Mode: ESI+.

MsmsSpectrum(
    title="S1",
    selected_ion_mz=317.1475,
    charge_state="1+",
    peak_list=[(70.065,250,"C4H8N+"),(72.081,693,"C4H10N+"),(84.044,61,"C4H6NO+"),(84.081,207,"C5H10N+"),(85.028,51,"C4H5O2+"),(86.097,216,"C5H12N+"),(116.071,162,"C5H10NO2+"),(120.081,188,"C8H10N+ loss of C7H12NNaO4"),(129.102,112,"C6H13N2O+ loss of C9H9NaO3"),(130.086,52,"C6H12NO2+ loss of C9H10NNaO2"),(159.076,97,"C6H11N2O3+ loss of C9H11NaO"),(162.054,51,"C9H8NO2+ loss of C6H14NNaO2"),(171.149,386,"C9H19N2O+ loss of C6H3NaO3"),(173.128,61,"C8H17N2O2+ loss of C7H5NaO2"),(199.144,167,"C10H19N2O2+ loss of C5H3NaO2"),(217.155,54),(299.102,118),(317.147,999,"C15H22N2NaO4+ (precursor)")]
)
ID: Tentatively H-Leu-Tyr-OH, CC(C)CC(N)C(=O)NC(Cc1ccc(O)cc1)C(=O)O or a related isomer (C15H22N2O4, [M+Na]+). Another ion of the same compound would help confirm this. Elutes at 1.6 min.

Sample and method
Organism or sample type: Mus musculus
Acquired on: Q Exactive
Preparation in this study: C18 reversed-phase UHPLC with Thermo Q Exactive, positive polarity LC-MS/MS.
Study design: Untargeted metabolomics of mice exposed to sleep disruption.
Strain: C57BL/6N
Method: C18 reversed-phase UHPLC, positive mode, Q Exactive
Treatment: sleep disruption (group not specified)
Dataset: ONR MouseStudy
Repository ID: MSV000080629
